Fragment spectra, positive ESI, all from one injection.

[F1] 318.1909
99.0438:100[C5H7O2+] 97.0646:40[C6H9O+] 157.0860:39[C8H13O3+] 115.0752:32[C6H11O2+] 101.0595:14[C5H9O2+] 113.0596:13[C6H9O2+] 141.0906:9[C8H13O2+] 123.0803:9[C8H11O+] 318.1886:8[precursor] 95.0849:6[C7H11+] 109.0646:5[C7H9O+] 169.0860:5[C9H13O3+] 111.0440:5[C6H7O2+] 145.0502:5[C6H9O4+] 111.0802:4[C7H11O+] 137.0966:4[C9H13O+] 203.0905:4 125.0597:4
ID: C15H28NO6+; most likely C15H24O6 as [M+NH4]+. No structure assigned. Retention 8.4 min.
Structure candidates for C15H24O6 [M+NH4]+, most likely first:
  0.11 CC=COC1C(C2COC(C)(C)O2)OC2OC(C)(C)OC21
  0.89 other

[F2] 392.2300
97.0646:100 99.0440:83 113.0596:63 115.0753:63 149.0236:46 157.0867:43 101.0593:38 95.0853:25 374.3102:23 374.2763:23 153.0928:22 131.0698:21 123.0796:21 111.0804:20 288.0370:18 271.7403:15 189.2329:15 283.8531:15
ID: Low-mass fragments fit 131.0698 C6H11O3+, 115.0753 C6H11O2+, 113.0596 C6H9O2+, 111.0804 C7H11O+, 101.0593 C5H9O2+, 99.0440 C5H7O2+, 97.0646 C6H9O+, 95.0853 C7H11+. Formula: undetermined. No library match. Retention 7.9 min.

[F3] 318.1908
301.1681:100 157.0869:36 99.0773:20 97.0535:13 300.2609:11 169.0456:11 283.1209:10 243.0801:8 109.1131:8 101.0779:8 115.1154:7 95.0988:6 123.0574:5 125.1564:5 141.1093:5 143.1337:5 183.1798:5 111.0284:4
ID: The ion is C15H28NO6+. This scan alone may not settle the call. Retention 8.1 min.

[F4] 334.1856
97.0646:100[C6H9O+] 101.0594:62[C5H9O2+] 113.0598:56[C6H9O2+] 99.0440:51[C5H7O2+] 115.0751:48[C6H11O2+] 316.1916:40 215.1283:40[C11H19O4+] 241.2708:40 169.0857:39[C9H13O3+] 131.0706:36[C6H11O3+] 123.0807:28[C8H11O+] 111.0800:21[C7H11O+] 109.0648:19[C7H9O+] 304.8177:18 254.9987:17 95.0857:17[C7H11+] 141.0922:16 102.9050:15
ID: C15H28NO7+; most likely C15H24O7 as [M+NH4]+. No structure assigned. This scan alone may not settle the call. Retention 8.1 min.

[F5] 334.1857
97.0645:100[C6H9O+] 99.0437:99[C5H7O2+] 169.0859:76[C9H13O3+] 101.0595:76[C5H9O2+] 113.0599:65[C6H9O2+] 215.1279:63[C11H19O4+] 131.0709:49[C6H11O3+] 109.0638:35[C7H9O+] 115.0750:34[C6H11O2+] 123.0800:34[C8H11O+] 241.2748:29 137.0960:22[C9H13O+] 125.0596:22[C7H9O2+] 180.9620:21 316.1880:18 245.0497:17 162.8578:15 162.8617:15
ID: Best ion formula, uncertain: C15H28NO7+. This spectrum alone may not be enough to confirm it. Retention 8.5 min.

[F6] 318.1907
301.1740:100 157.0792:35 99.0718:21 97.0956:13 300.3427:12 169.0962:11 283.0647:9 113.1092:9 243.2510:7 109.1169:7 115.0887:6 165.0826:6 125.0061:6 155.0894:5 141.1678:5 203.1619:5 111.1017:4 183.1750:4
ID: The ion is C15H28NO6+. This scan alone may not settle the call. Some main peaks are unassigned, so the spectrum may be mixed. Retention 8.2 min.

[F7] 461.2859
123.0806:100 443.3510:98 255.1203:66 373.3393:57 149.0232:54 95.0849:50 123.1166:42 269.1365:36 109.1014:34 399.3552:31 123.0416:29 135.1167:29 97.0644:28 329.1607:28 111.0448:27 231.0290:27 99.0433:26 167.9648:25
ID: Low-mass fragments fit 135.1167 C10H15+, 123.1166 C9H15+, 123.0806 C8H11O+, 109.1014 C8H13+, 97.0644 C6H9O+. Formula: undetermined. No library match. Retention 8.2 min.

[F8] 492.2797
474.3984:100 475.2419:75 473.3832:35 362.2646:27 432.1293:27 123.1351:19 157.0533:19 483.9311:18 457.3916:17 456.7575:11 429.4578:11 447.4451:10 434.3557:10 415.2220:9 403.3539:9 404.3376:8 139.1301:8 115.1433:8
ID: The ion is C23H42NO10+. This scan alone may not settle the call. Retention 8.6 min.

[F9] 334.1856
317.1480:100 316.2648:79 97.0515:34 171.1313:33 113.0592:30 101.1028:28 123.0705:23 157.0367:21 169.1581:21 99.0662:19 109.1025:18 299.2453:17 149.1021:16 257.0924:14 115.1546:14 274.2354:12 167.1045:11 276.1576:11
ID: The ion is C15H28NO7+. This scan alone may not settle the call. Retention 8.1 min.

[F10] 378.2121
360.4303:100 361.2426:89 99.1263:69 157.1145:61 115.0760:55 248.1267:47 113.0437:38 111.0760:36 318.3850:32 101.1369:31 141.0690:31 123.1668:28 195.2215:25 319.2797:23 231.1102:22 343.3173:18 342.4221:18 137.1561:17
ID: Best ion formula, uncertain: C17H32NO8+. This scan alone may not settle the call. Retention 8.0 min.

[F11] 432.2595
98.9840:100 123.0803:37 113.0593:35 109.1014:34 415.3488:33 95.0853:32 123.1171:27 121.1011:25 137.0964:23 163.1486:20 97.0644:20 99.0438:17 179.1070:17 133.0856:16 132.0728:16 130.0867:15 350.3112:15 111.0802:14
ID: Low-mass fragments fit 137.0964 C9H13O+, 133.0856 C6H13O3+, 123.1171 C9H15+, 123.0803 C8H11O+, 121.1011 C9H13+, 113.0593 C6H9O2+, 111.0802 C7H11O+, 109.1014 C8H13+, 99.0438 C5H7O2+, 97.0644 C6H9O+, 95.0853 C7H11+. Formula: undetermined. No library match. Retention 8.0 min.

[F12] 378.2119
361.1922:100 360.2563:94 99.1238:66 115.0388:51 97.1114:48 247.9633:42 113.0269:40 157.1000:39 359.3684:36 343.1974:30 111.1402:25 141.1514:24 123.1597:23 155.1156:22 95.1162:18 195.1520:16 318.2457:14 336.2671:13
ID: Low-mass fragments fit 115.0388 C5H7O3+. Formula: undetermined. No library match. Retention 8.5 min.

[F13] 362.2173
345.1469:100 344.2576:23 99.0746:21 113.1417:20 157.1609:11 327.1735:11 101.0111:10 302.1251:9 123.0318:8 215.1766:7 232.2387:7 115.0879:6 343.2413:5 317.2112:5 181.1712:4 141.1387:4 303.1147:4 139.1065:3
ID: The ion is C17H32NO7+. This scan alone may not settle the call. Retention 8.2 min.

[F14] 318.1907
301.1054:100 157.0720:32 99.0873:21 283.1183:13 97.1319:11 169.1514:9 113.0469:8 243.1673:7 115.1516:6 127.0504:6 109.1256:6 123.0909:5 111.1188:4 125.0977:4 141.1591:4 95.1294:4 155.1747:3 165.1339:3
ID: The ion is C15H28NO6+. This scan alone may not settle the call. Some main peaks are unassigned, so the spectrum may be mixed. Retention 8.5 min.

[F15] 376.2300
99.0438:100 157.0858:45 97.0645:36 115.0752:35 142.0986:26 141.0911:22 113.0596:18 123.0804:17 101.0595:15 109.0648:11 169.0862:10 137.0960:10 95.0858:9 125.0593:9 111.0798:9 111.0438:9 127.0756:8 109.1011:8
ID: Ranked ion formulas (unconfirmed): C16H35NNaO7+, score 0.72. If right, neutral C16H35NO7, [M+Na]+. If C16H35NNaO7+: fragment formulas: 169.0862 C9H13O3+, 157.0858 C8H13O3+, 141.0911 C8H13O2+, 137.0960 C9H13O+, 127.0756 C7H11O2+, 125.0593 C7H9O2+, 123.0804 C8H11O+, 115.0752 C6H11O2+, 113.0596 C6H9O2+, 111.0798 C7H11O+, 111.0438 C6H7O2+, 109.1011 C8H13+, 109.0648 C7H9O+, 101.0595 C5H9O2+, 99.0438 C5H7O2+, 97.0645 C6H9O+, 95.0858 C7H11+. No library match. Retention 8.5 min.

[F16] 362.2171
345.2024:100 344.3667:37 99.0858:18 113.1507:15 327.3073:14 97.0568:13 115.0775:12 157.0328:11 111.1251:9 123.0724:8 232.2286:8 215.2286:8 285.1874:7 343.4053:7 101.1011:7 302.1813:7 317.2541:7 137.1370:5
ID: The ion is C17H32NO7+. This scan alone may not settle the call. Some main peaks are unassigned, so the spectrum may be mixed. Retention 8.1 min.

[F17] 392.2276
99.0437:100[C5H7O2+] 97.0647:99[C6H9O+] 113.0598:88[C6H9O2+] 115.0751:62[C6H11O2+] 101.0597:61[C5H9O2+] 123.0800:48[C8H11O+] 131.0704:47[C6H11O3+] 95.0848:38[C7H11+] 149.0231:36[C8H5O3+] 164.1074:35[C10H14NO+] 111.0809:35[C7H11O+] 121.1020:35[C9H13+] 109.1002:34[C8H13+] 109.0645:30[C7H9O+] 157.0857:28[C8H13O3+] 374.3045:28 242.7248:25 125.0597:25[C7H9O2+]
ID: Best ion formula, uncertain: C18H34NO8+. Retention 8.1 min.

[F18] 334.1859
97.0645:100[C6H9O+] 99.0438:74[C5H7O2+] 101.0595:69[C5H9O2+] 113.0598:67[C6H9O2+] 215.1284:58[C11H19O4+] 131.0700:52[C6H11O3+] 109.0648:38[C7H9O+] 123.0809:36[C8H11O+] 169.0859:36[C9H13O3+] 115.0747:34[C6H11O2+] 111.0432:29[C6H7O2+] 287.8631:22 316.2243:21 261.9440:20 109.1010:20[C8H13+] 118.9911:17
ID: Best ion formula, uncertain: C15H28NO7+. This spectrum alone may not be enough to confirm it. Retention 8.2 min.

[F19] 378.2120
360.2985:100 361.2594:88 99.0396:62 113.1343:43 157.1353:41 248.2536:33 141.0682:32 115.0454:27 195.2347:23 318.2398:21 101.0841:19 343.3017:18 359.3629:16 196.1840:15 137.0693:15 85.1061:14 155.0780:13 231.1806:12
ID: Best ion formula, uncertain: C17H32NO8+. This scan alone may not settle the call. Some main peaks are unassigned, so the spectrum may be mixed. Retention 8.2 min.

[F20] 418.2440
123.0804:100[C8H11O+] 401.3036:99 109.1008:84[C8H13+] 137.0957:74[C9H13O+] 99.0431:69[C5H7O2+] 360.8405:68 123.1166:61[C9H15+] 119.0847:50[C9H11+] 151.1489:50[C11H19+] 113.0600:47[C6H9O2+] 111.0439:45[C6H7O2+] 219.2400:39 410.7888:37 284.2677:36 132.0985:35 237.2229:35 343.0282:33 110.0633:32
ID: Best ion formula, uncertain: C20H36NO8+. This scan alone may not settle the call. Retention 8.6 min.

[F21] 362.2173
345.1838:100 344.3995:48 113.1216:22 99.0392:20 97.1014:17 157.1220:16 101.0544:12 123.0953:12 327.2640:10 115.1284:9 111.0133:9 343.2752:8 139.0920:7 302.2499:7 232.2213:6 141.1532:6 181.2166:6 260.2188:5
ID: The ion is C17H32NO7+. This scan alone may not settle the call. Retention 8.5 min.

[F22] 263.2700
132.1383:100[C7H18NO+] 104.9922:16 245.1538:9 245.2263:6 245.1168:5 217.1593:5 123.0804:4 245.1902:4 203.1068:4 109.1010:4 217.1223:3 137.0964:3 123.1168:3 175.1118:3 205.0859:3 121.1013:3 203.1434:2 149.1326:2
ID: Best ion formula, uncertain: C14H35N2O2+. Retention 8.4 min.

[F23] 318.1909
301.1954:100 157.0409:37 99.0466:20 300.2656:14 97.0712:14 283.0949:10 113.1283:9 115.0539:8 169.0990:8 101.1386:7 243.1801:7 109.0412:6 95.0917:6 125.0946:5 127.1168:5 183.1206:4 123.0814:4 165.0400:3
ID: The ion is C15H28NO6+. This scan alone may not settle the call. Some main peaks are unassigned, so the spectrum may be mixed. Retention 8.4 min.

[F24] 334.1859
97.0645:100[C6H9O+] 131.0699:85[C6H11O3+] 99.0438:84[C5H7O2+] 101.0595:67[C5H9O2+] 115.0749:65[C6H11O2+] 215.1275:51[C11H19O4+] 113.0597:45[C6H9O2+] 109.0648:40[C7H9O+] 169.0856:38[C9H13O3+] 316.1848:38 123.0814:26 280.9925:25 299.8898:24 125.0596:23[C7H9O2+] 111.0791:23 217.8356:22 180.0085:21 107.0514:19
ID: Best ion formula, uncertain: C15H28NO7+. This spectrum alone may not be enough to confirm it. Retention 8.4 min.

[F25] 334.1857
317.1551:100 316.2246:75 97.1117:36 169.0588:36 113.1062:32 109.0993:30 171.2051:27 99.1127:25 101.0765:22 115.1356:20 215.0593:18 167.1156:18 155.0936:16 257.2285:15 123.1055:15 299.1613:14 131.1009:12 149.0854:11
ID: The ion is C15H28NO7+. This scan alone may not settle the call. Retention 8.5 min.

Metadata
MS platform: LTQ Velos ETD
Study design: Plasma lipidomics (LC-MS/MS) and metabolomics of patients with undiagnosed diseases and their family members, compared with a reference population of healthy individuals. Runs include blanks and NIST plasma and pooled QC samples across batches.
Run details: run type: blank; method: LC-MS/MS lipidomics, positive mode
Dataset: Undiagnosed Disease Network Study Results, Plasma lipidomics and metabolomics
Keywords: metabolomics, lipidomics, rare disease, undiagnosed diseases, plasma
